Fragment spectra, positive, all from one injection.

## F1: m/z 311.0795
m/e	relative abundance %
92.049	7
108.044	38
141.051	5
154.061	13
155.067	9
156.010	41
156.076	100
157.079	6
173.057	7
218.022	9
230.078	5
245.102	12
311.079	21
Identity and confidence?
[M+H]+ of C12H14N4O4S, probably Sulfadimethoxine, COc1cc(NS(=O)(=O)c2ccc(N)cc2)nc(OC)n1. Observed at 3.8 min.
Peaks: 92.049 C6H6N+; 108.044 C6H6NO+; 154.061 C6H8N3O2+; 156.010 C6H6NO2S+; 156.076 C6H10N3O2+; 173.057 C6H9N2O4+; 218.022 C6H8N3O4S+ (loss of C6H7N); 245.102 C12H13N4O2+ (loss of H2O2S); 311.079 C12H15N4O4S+ (precursor)
Possible structures for C12H14N4O4S [M+H]+ (probability): Sulfadimethoxine, COc1cc(NS(=O)(=O)c2ccc(N)cc2)nc(OC)n1 0.79; sulphamoprine, COc1cc(OC)nc(NS(=O)(=O)c2ccc(N)cc2)n1 0.09; Sulfadoxine, COc1ncnc(NS(=O)(=O)c2ccc(N)cc2)c1OC 0.05; none of these 0.07

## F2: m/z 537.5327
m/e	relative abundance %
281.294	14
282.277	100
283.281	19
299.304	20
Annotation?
[M+H]+ of C34H68N2O2; a weak lead is N-[2-(hexadecanoylamino)ethyl]hexadecanamide, CCCCCCCCCCCCCCCC(=O)NCCNC(=O)CCCCCCCCCCCCCCC or something close to it. Likely class: Fatty Acyls. Observed at 9.7 min.
Peaks: 281.294 C18H37N2+; 282.277 C18H36NO+; 299.304 C18H39N2O+
Possible structures for C34H68N2O2 [M+H]+ (probability): N-[2-(hexadecanoylamino)ethyl]hexadecanamide, CCCCCCCCCCCCCCCC(=O)NCCNC(=O)CCCCCCCCCCCCCCC 0.68; none of these 0.32

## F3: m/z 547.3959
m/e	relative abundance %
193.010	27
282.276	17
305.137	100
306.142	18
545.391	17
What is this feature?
[M+H]+ of C33H54O6; a weak lead is Tris(2-ethylhexyl)trimellitate, CCCCC(CC)COC(=O)c1ccc(C(=O)OCC(CC)CCCC)c(C(=O)OCC(CC)CCCC)c1 or something close to it. Observed at 9.9 min.
Peaks: 305.137 C17H21O5+
Possible structures for C33H54O6 [M+H]+ (probability): Tris(2-ethylhexyl)trimellitate, CCCCC(CC)COC(=O)c1ccc(C(=O)OCC(CC)CCCC)c(C(=O)OCC(CC)CCCC)c1 0.52; trioctyl benzene-1,2,4-tricarboxylate, CCCCCCCCOC(=O)c1ccc(C(=O)OCCCCCCCC)c(C(=O)OCCCCCCCC)c1 0.14; none of these 0.34

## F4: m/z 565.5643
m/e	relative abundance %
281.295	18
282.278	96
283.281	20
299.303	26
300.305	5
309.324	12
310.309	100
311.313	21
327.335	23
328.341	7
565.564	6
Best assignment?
Likely N-[2-(hexadecanoylamino)ethyl]octadecanamide, CCCCCCCCCCCCCCCCCC(=O)NCCNC(=O)CCCCCCCCCCCCCCC or a close isomer (C36H72N2O2, [M+H]+). Observed at 10.1 min.
Peaks: 281.295 C18H37N2+; 282.278 C18H36NO+; 299.303 C18H39N2O+; 309.324 C20H41N2+; 310.309 C20H40NO+; 327.335 C20H43N2O+; 565.564 C36H73N2O2+ (precursor)
Possible structures for C36H72N2O2 [M+H]+ (probability): N-[2-(hexadecanoylamino)ethyl]octadecanamide, CCCCCCCCCCCCCCCCCC(=O)NCCNC(=O)CCCCCCCCCCCCCCC 0.73; none of these 0.27

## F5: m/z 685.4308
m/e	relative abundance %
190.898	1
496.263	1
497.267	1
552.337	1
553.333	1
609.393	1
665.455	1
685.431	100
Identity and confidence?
Tentative composition C42H63NaO4P+. This ion alone may not settle the call. Observed at 10.4 min.

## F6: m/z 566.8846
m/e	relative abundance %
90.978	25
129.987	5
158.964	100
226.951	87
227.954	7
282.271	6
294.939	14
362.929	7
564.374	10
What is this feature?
Reads as inorganic or metal-containing ion. Observed at 11.9 min.

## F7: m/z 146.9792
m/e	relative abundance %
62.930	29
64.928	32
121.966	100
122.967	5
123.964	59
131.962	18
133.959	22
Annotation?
Reads as inorganic or metal-containing ion. Observed at 12.2 min.

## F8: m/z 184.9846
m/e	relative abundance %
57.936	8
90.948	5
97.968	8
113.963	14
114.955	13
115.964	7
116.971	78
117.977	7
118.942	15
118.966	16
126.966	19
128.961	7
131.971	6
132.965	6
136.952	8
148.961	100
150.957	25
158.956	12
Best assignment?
Reads as inorganic or metal-containing ion. Observed at 12.2 min.

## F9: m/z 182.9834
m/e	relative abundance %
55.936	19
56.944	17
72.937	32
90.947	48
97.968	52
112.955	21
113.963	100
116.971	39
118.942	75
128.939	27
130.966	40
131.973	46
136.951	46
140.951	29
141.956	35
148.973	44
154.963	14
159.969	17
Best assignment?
Reads as inorganic or metal-containing ion. Observed at 12.3 min.

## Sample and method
Mass spectrometer: impact
Run type: blank
